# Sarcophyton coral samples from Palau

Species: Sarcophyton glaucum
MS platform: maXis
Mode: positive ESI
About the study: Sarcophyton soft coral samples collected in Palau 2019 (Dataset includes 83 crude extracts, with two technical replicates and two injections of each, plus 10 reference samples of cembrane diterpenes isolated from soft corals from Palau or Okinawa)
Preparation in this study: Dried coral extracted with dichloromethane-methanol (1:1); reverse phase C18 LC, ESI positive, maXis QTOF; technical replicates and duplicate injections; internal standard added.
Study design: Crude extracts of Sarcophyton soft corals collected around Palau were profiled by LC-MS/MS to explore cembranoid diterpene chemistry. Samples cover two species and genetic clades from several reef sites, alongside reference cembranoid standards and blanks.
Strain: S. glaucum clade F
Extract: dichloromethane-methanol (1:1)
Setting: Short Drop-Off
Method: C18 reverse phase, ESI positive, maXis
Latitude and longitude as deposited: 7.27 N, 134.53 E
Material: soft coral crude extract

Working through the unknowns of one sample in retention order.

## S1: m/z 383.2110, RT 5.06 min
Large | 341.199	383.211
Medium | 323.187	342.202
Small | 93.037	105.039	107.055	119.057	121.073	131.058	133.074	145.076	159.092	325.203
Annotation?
Mass differences fit C2H2O to 341.199. Fragments with one fitting formula: 145.076 C9H9N2+. No formula scored well. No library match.

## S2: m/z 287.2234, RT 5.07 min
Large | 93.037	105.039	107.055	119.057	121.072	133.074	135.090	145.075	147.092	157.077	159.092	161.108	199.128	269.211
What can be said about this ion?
Mass differences fit H2O to 269.211. Fragments with one fitting formula: 159.092 C10H11N2+, 147.092 C9H11N2+. Often a marker: 159.092 (tryptophan immonium); isomers are possible. No formula scored well. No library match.

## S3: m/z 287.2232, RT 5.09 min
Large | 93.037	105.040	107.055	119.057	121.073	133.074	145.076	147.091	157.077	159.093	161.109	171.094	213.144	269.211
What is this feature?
Fragments with one fitting formula: 147.091 C9H11N2+, 145.076 C9H9N2+. No formula scored well. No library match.

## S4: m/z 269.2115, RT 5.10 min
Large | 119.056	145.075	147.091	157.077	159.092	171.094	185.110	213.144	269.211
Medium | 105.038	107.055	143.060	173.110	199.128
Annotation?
No formula scored well. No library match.

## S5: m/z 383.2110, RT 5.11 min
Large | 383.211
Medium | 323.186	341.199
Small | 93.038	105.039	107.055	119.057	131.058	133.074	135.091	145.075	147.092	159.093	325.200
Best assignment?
Mass differences fit C2H2O to 341.199. Fragments with one fitting formula: 147.092 C9H11N2+. No formula scored well. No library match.

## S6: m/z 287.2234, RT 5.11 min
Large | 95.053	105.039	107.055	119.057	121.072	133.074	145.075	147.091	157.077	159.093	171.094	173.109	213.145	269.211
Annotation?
Mass differences fit H2O to 269.211. Fragments with one fitting formula: 145.075 C9H9N2+. No formula scored well. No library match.

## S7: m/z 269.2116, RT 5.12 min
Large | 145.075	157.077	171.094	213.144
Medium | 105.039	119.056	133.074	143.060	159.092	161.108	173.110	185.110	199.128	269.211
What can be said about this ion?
No formula scored well. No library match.

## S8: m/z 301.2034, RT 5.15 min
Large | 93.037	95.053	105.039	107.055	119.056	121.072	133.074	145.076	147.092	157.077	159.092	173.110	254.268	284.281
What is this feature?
Fragments with one fitting formula: 147.092 C9H11N2+, 145.076 C9H9N2+. No formula scored well. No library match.

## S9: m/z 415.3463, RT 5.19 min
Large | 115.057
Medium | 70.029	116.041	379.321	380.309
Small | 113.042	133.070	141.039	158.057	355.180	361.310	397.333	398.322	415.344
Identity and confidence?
Mass differences fit H2O + NH3 to 380.309. Fragments with one fitting formula: 70.029 C3H4NO+. No formula scored well. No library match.

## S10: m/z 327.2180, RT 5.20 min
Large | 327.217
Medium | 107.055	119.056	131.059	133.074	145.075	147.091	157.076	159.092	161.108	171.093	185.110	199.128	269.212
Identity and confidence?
Fragments with one fitting formula: 159.092 C10H11N2+, 157.076 C10H9N2+, 147.091 C9H11N2+. Often a marker: 159.092 (tryptophan immonium); isomers are possible. No formula scored well. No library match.

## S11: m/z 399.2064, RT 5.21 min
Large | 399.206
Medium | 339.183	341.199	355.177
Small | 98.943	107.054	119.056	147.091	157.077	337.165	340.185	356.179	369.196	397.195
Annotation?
Mass differences fit CH2O to 369.196. Fragments with one fitting formula: 157.077 C10H9N2+. No formula scored well. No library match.

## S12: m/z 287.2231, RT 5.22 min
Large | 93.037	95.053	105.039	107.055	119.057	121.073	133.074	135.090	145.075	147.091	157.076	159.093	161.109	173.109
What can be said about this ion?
Fragments with one fitting formula: 157.076 C10H9N2+. No formula scored well. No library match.

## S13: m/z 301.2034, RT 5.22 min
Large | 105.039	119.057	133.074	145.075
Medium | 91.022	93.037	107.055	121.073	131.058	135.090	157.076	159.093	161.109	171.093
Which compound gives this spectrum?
Fragments with one fitting formula: 157.076 C10H9N2+. No formula scored well. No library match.

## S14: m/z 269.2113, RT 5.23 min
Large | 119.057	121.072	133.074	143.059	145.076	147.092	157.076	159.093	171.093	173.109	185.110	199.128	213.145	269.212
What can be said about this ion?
No formula scored well. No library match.

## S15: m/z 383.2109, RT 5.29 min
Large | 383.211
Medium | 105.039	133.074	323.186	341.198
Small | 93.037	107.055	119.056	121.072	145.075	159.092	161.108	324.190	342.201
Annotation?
No formula scored well. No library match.

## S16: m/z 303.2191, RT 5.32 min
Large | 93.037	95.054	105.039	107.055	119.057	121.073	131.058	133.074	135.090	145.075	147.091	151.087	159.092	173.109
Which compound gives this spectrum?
Fragments with one fitting formula: 159.092 C10H11N2+, 147.091 C9H11N2+. Often a marker: 159.092 (tryptophan immonium); isomers are possible. No formula scored well. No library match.

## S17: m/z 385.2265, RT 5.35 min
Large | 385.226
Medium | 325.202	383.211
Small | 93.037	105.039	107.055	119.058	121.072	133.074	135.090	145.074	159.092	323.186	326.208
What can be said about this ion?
No formula scored well. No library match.

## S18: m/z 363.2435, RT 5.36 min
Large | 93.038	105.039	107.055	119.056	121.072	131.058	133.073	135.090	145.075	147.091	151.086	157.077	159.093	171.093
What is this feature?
Fragments with one fitting formula: 151.086 C8H11N2O+, 147.091 C9H11N2+. No formula scored well. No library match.

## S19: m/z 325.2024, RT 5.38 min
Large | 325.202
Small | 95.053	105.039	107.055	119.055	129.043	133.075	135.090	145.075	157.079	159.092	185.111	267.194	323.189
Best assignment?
Fragments with one fitting formula: 159.092 C10H11N2+. Often a marker: 159.092 (tryptophan immonium); isomers are possible. No formula scored well. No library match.

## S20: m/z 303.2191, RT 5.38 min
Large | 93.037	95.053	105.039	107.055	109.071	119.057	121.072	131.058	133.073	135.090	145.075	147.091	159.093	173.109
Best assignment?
Fragments with one fitting formula: 147.091 C9H11N2+. No formula scored well. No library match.

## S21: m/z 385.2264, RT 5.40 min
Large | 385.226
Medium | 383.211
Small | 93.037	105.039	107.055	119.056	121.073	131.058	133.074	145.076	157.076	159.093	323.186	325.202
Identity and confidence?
Fragments with one fitting formula: 157.076 C10H9N2+, 145.076 C9H9N2+. No formula scored well. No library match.

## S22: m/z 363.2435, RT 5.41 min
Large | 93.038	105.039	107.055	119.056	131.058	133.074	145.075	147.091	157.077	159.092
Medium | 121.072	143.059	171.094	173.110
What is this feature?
No formula scored well. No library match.

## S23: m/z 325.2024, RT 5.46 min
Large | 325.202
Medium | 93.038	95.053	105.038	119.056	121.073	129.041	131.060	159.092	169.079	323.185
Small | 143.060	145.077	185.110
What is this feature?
Fragments with one fitting formula: 145.077 C9H9N2+, 143.060 C9H7N2+, 131.060 C8H7N2+. No formula scored well. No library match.

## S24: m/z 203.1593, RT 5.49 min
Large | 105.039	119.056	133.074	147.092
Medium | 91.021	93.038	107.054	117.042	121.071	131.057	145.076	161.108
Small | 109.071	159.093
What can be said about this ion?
No formula scored well. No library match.

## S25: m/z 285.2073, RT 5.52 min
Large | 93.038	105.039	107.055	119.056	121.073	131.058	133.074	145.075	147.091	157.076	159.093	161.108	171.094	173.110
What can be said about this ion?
Fragments with one fitting formula: 157.076 C10H9N2+. No formula scored well. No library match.

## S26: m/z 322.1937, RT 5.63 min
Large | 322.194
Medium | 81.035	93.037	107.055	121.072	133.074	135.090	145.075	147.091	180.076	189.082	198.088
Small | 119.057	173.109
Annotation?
Fragments with one fitting formula: 147.091 C9H11N2+. No formula scored well. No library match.

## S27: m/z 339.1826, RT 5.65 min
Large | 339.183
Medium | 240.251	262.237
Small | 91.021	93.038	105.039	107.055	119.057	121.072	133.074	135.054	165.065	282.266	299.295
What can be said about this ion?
No formula scored well. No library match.

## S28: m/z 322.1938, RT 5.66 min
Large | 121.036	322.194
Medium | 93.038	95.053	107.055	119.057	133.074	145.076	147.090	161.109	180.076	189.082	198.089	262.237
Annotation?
Fragments with one fitting formula: 145.076 C9H9N2+. No formula scored well. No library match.

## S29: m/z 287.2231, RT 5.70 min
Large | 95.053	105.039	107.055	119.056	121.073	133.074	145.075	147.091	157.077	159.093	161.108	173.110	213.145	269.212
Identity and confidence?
Mass differences fit H2O to 269.212. No formula scored well. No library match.
